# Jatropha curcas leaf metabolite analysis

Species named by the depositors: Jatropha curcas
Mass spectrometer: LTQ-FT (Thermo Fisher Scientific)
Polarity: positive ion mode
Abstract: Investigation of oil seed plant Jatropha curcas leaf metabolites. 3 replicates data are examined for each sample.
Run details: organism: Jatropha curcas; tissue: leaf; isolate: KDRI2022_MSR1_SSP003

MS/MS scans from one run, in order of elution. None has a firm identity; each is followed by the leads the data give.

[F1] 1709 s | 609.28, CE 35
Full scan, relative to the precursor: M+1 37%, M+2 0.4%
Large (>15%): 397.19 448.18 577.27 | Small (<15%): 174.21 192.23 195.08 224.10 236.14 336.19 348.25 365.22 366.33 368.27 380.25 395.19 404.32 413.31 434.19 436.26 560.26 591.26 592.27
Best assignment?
Ion formula probably C33H41N2O9+. This spectrum alone may not be enough to confirm it.
Possible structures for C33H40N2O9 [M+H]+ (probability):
Reserpine, COC(=O)C1C2CC3c4[nH]c5cc(OC)ccc5c4CCN3CC2CC(OC(=O)c2cc(OC)c(OC)c(OC)c2)C1OC (0.57)
Methoserpidine, COC(=O)C1C2CC3c4[nH]c5ccc(OC)cc5c4CCN3CC2CC(OC(=O)c2cc(OC)c(OC)c(OC)c2)C1OC (0.07)
not listed (0.36)

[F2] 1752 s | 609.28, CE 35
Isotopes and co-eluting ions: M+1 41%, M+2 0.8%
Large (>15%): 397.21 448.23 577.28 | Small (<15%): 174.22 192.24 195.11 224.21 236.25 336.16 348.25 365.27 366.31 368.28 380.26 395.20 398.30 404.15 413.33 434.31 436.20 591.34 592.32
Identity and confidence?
Ion formula probably C33H41N2O9+. This spectrum alone may not be enough to confirm it.
Possible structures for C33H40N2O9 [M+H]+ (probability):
Reserpine, COC(=O)C1C2CC3c4[nH]c5cc(OC)ccc5c4CCN3CC2CC(OC(=O)c2cc(OC)c(OC)c(OC)c2)C1OC (0.51)
Methoserpidine, COC(=O)C1C2CC3c4[nH]c5ccc(OC)cc5c4CCN3CC2CC(OC(=O)c2cc(OC)c(OC)c(OC)c2)C1OC (0.06)
not listed (0.43)

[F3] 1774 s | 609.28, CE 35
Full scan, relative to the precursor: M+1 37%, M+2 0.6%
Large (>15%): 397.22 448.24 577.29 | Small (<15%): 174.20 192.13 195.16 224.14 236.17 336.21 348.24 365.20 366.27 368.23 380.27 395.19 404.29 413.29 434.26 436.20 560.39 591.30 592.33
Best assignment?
Ion formula probably C33H41N2O9+. This spectrum alone may not be enough to confirm it.
Possible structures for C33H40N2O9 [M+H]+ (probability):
Reserpine, COC(=O)C1C2CC3c4[nH]c5cc(OC)ccc5c4CCN3CC2CC(OC(=O)c2cc(OC)c(OC)c(OC)c2)C1OC (0.57)
Methoserpidine, COC(=O)C1C2CC3c4[nH]c5ccc(OC)cc5c4CCN3CC2CC(OC(=O)c2cc(OC)c(OC)c(OC)c2)C1OC (0.07)
not listed (0.36)

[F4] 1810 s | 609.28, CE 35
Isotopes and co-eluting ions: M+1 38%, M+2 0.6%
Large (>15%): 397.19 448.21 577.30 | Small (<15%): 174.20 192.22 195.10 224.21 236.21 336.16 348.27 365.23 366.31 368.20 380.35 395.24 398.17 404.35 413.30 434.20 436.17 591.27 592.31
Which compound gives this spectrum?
Tentatively Reserpine, COC(=O)C1C2CC3c4[nH]c5cc(OC)ccc5c4CCN3CC2CC(OC(=O)c2cc(OC)c(OC)c(OC)c2)C1OC (C33H40N2O9, [M+H]+). This spectrum alone may not be enough to confirm it.
Possible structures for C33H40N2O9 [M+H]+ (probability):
Reserpine, COC(=O)C1C2CC3c4[nH]c5cc(OC)ccc5c4CCN3CC2CC(OC(=O)c2cc(OC)c(OC)c(OC)c2)C1OC (0.51)
Methoserpidine, COC(=O)C1C2CC3c4[nH]c5ccc(OC)cc5c4CCN3CC2CC(OC(=O)c2cc(OC)c(OC)c(OC)c2)C1OC (0.07)
not listed (0.42)

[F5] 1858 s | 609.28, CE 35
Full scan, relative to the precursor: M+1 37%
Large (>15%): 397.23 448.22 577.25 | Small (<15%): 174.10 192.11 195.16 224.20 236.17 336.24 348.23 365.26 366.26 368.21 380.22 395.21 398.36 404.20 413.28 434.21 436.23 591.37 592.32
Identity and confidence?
Tentatively Reserpine, COC(=O)C1C2CC3c4[nH]c5cc(OC)ccc5c4CCN3CC2CC(OC(=O)c2cc(OC)c(OC)c(OC)c2)C1OC (C33H40N2O9, [M+H]+). This spectrum alone may not be enough to confirm it.
Possible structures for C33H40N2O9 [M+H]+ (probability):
Reserpine, COC(=O)C1C2CC3c4[nH]c5cc(OC)ccc5c4CCN3CC2CC(OC(=O)c2cc(OC)c(OC)c(OC)c2)C1OC (0.51)
Methoserpidine, COC(=O)C1C2CC3c4[nH]c5ccc(OC)cc5c4CCN3CC2CC(OC(=O)c2cc(OC)c(OC)c(OC)c2)C1OC (0.07)
not listed (0.42)

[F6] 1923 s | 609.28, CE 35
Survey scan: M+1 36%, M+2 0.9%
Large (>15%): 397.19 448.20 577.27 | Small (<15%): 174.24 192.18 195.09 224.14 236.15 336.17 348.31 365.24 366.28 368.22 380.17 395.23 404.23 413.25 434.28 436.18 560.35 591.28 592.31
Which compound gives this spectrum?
Tentatively Reserpine, COC(=O)C1C2CC3c4[nH]c5cc(OC)ccc5c4CCN3CC2CC(OC(=O)c2cc(OC)c(OC)c(OC)c2)C1OC (C33H40N2O9, [M+H]+). This spectrum alone may not be enough to confirm it.
Possible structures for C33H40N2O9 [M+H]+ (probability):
Reserpine, COC(=O)C1C2CC3c4[nH]c5cc(OC)ccc5c4CCN3CC2CC(OC(=O)c2cc(OC)c(OC)c(OC)c2)C1OC (0.51)
Methoserpidine, COC(=O)C1C2CC3c4[nH]c5ccc(OC)cc5c4CCN3CC2CC(OC(=O)c2cc(OC)c(OC)c(OC)c2)C1OC (0.07)
not listed (0.42)

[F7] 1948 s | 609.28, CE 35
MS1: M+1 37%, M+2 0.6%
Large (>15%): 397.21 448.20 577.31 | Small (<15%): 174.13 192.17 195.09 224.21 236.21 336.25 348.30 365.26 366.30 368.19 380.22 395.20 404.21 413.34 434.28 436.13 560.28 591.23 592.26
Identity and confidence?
Ion formula probably C33H41N2O9+. This spectrum alone may not be enough to confirm it.
Possible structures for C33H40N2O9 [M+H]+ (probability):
Reserpine, COC(=O)C1C2CC3c4[nH]c5cc(OC)ccc5c4CCN3CC2CC(OC(=O)c2cc(OC)c(OC)c(OC)c2)C1OC (0.57)
Methoserpidine, COC(=O)C1C2CC3c4[nH]c5ccc(OC)cc5c4CCN3CC2CC(OC(=O)c2cc(OC)c(OC)c(OC)c2)C1OC (0.07)
not listed (0.36)

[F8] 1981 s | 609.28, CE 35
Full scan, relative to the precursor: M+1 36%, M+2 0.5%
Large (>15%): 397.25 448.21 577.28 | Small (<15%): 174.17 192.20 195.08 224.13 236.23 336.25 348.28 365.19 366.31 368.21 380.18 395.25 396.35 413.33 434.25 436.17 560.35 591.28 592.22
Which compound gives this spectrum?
Tentatively Reserpine, COC(=O)C1C2CC3c4[nH]c5cc(OC)ccc5c4CCN3CC2CC(OC(=O)c2cc(OC)c(OC)c(OC)c2)C1OC (C33H40N2O9, [M+H]+). This spectrum alone may not be enough to confirm it.
Possible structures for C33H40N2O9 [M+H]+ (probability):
Reserpine, COC(=O)C1C2CC3c4[nH]c5cc(OC)ccc5c4CCN3CC2CC(OC(=O)c2cc(OC)c(OC)c(OC)c2)C1OC (0.51)
Methoserpidine, COC(=O)C1C2CC3c4[nH]c5ccc(OC)cc5c4CCN3CC2CC(OC(=O)c2cc(OC)c(OC)c(OC)c2)C1OC (0.07)
not listed (0.42)

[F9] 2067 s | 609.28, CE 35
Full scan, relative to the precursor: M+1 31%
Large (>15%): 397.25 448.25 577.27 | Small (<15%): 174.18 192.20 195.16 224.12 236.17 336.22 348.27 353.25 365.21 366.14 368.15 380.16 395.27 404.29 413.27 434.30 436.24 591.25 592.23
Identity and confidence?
Ion formula probably C33H41N2O9+. This spectrum alone may not be enough to confirm it.

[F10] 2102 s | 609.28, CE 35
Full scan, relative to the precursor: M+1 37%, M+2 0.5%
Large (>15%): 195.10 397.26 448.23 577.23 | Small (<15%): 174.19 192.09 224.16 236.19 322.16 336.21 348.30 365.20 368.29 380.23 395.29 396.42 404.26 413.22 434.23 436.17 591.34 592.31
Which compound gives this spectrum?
Ion formula probably C33H41N2O9+. This spectrum alone may not be enough to confirm it.
Possible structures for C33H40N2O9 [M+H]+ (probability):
Reserpine, COC(=O)C1C2CC3c4[nH]c5cc(OC)ccc5c4CCN3CC2CC(OC(=O)c2cc(OC)c(OC)c(OC)c2)C1OC (0.51)
Methoserpidine, COC(=O)C1C2CC3c4[nH]c5ccc(OC)cc5c4CCN3CC2CC(OC(=O)c2cc(OC)c(OC)c(OC)c2)C1OC (0.06)
not listed (0.43)

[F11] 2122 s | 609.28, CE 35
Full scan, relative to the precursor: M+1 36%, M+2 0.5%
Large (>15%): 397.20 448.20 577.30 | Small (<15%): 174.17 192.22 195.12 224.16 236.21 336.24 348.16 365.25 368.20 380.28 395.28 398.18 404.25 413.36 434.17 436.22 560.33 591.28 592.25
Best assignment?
Ion formula probably C33H41N2O9+. This spectrum alone may not be enough to confirm it.
Possible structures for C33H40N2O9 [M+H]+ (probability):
Reserpine, COC(=O)C1C2CC3c4[nH]c5cc(OC)ccc5c4CCN3CC2CC(OC(=O)c2cc(OC)c(OC)c(OC)c2)C1OC (0.51)
Methoserpidine, COC(=O)C1C2CC3c4[nH]c5ccc(OC)cc5c4CCN3CC2CC(OC(=O)c2cc(OC)c(OC)c(OC)c2)C1OC (0.06)
not listed (0.43)

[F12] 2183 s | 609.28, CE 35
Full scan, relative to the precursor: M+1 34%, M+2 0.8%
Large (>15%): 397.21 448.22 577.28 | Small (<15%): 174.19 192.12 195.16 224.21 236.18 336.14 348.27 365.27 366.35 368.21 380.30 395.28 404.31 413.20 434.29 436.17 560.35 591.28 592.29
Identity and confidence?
Ion formula probably C33H41N2O9+. This spectrum alone may not be enough to confirm it.
Possible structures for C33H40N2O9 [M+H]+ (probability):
Reserpine, COC(=O)C1C2CC3c4[nH]c5cc(OC)ccc5c4CCN3CC2CC(OC(=O)c2cc(OC)c(OC)c(OC)c2)C1OC (0.51)
Methoserpidine, COC(=O)C1C2CC3c4[nH]c5ccc(OC)cc5c4CCN3CC2CC(OC(=O)c2cc(OC)c(OC)c(OC)c2)C1OC (0.06)
not listed (0.43)

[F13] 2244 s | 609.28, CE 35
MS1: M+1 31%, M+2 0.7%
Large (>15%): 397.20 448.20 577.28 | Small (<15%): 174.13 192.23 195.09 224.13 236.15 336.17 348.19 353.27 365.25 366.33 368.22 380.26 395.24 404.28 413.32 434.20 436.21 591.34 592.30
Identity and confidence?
Tentatively Reserpine, COC(=O)C1C2CC3c4[nH]c5cc(OC)ccc5c4CCN3CC2CC(OC(=O)c2cc(OC)c(OC)c(OC)c2)C1OC (C33H40N2O9, [M+H]+). This spectrum alone may not be enough to confirm it.
Possible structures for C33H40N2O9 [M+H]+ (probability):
Reserpine, COC(=O)C1C2CC3c4[nH]c5cc(OC)ccc5c4CCN3CC2CC(OC(=O)c2cc(OC)c(OC)c(OC)c2)C1OC (0.51)
Methoserpidine, COC(=O)C1C2CC3c4[nH]c5ccc(OC)cc5c4CCN3CC2CC(OC(=O)c2cc(OC)c(OC)c(OC)c2)C1OC (0.07)
not listed (0.42)

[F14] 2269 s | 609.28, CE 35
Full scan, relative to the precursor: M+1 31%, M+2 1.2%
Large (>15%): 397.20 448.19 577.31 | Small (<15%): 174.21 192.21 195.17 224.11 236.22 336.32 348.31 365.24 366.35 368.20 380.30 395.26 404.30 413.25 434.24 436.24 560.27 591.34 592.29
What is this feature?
Ion formula probably C33H41N2O9+. This spectrum alone may not be enough to confirm it.
Possible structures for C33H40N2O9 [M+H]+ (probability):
Reserpine, COC(=O)C1C2CC3c4[nH]c5cc(OC)ccc5c4CCN3CC2CC(OC(=O)c2cc(OC)c(OC)c(OC)c2)C1OC (0.51)
Methoserpidine, COC(=O)C1C2CC3c4[nH]c5ccc(OC)cc5c4CCN3CC2CC(OC(=O)c2cc(OC)c(OC)c(OC)c2)C1OC (0.06)
not listed (0.43)

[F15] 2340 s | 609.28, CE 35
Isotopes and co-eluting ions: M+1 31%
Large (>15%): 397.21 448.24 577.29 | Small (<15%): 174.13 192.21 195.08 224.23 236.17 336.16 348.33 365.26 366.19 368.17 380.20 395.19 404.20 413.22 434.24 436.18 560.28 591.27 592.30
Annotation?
Ion formula probably C33H41N2O9+. This spectrum alone may not be enough to confirm it.
Possible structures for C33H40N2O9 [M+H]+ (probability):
Reserpine, COC(=O)C1C2CC3c4[nH]c5cc(OC)ccc5c4CCN3CC2CC(OC(=O)c2cc(OC)c(OC)c(OC)c2)C1OC (0.51)
Methoserpidine, COC(=O)C1C2CC3c4[nH]c5ccc(OC)cc5c4CCN3CC2CC(OC(=O)c2cc(OC)c(OC)c(OC)c2)C1OC (0.06)
not listed (0.43)
